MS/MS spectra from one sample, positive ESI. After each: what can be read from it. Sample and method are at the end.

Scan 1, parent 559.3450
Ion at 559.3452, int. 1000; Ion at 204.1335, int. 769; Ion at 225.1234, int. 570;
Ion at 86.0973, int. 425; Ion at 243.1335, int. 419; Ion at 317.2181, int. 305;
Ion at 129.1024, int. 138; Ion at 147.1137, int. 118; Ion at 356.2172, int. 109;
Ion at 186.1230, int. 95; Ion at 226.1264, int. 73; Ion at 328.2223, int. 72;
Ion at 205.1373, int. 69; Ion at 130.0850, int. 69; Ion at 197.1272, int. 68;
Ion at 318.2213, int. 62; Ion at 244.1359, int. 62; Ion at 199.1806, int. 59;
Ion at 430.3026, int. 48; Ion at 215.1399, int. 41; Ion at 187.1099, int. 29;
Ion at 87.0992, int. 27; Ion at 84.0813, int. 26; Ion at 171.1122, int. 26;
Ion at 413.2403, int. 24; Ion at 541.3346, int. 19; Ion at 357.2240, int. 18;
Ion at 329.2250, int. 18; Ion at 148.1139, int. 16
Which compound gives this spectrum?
Ion C25H47N6O8+, likely [M+H]+ of C25H46N6O8; structure open. RT = 3.4 min.
Ranked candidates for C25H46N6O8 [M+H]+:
  0.12 CCC(C)C(NC(=O)C(CCC(=O)O)NC(=O)C(N)CC(C)C)C(=O)NC(CCCCN)C(=O)NCC(=O)O (in silico)
  0.88 none of these
Peak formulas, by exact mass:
  86.0973 C5H12N+
  129.1024 C6H13N2O+
  147.1137 C6H15N2O2+
  186.1230 C8H16N3O2+
  199.1806 C11H23N2O+
  204.1335 C8H18N3O3+
  215.1399 C10H19N2O3+
  225.1234 C11H17N2O3+
  243.1335 C11H19N2O4+
  317.2181 C14H29N4O4+
  328.2223 C16H30N3O4+
  356.2172 C17H30N3O5+
  430.3026 C20H40N5O5+
  559.3452 C25H47N6O8+ precursor

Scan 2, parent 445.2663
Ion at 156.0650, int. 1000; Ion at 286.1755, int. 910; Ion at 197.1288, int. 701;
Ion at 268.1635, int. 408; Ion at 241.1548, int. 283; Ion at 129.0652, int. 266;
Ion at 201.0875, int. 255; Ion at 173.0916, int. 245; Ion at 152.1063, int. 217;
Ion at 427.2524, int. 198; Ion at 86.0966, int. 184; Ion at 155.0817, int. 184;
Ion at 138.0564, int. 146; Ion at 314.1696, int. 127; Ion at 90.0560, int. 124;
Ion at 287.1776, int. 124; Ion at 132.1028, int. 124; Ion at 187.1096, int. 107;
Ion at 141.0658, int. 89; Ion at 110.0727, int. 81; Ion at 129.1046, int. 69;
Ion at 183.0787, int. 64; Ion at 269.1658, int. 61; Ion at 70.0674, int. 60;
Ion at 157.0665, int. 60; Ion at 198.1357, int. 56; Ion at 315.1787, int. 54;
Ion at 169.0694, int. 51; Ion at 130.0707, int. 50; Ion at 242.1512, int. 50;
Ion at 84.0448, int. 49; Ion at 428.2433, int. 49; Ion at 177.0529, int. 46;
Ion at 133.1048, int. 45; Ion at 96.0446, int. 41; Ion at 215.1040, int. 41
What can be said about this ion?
Best ion formula, uncertain: C20H37N4O7+. RT = 3.6 min.
Peak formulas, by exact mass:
  84.0448 C4H6NO+
  86.0966 C5H12N+
  96.0446 C5H6NO+
  129.0652 C5H9N2O2+
  132.1028 C6H14NO2+
  141.0658 C6H9N2O2+
  152.1063 C9H14NO+
  155.0817 C7H11N2O2+
  156.0650 C7H10NO3+
  173.0916 C7H13N2O3+
  187.1096 C11H13N3+•
  197.1288 C10H17N2O2+
  201.0875 C8H13N2O4+
  241.1548 C12H21N2O3+
  286.1755 C13H24N3O4+
  314.1696 C14H24N3O5+

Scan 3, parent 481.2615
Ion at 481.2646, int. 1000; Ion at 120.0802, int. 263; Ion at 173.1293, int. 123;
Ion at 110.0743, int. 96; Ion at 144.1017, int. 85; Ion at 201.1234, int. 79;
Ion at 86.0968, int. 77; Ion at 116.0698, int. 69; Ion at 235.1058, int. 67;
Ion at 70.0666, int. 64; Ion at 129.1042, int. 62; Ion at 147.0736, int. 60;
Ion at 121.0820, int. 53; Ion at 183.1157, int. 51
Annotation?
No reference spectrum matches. No formula scored well. Fragments with one fitting formula: 120.0802 C8H10N+, 86.0968 C5H12N+. Often a marker: 120.0802 (phenylalanine immonium), 86.0968 (leucine or isoleucine immonium); isomers are possible. RT = 3.6 min

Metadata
Source given for the study: food metagenome
Mass spectrometer: maXis
Study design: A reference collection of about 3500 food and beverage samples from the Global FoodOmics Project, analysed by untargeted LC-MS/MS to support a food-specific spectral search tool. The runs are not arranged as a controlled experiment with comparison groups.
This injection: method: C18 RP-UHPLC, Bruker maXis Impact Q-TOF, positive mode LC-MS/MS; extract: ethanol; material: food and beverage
Dataset: Global Foodomics dataset 3500
Tags: food
MassIVE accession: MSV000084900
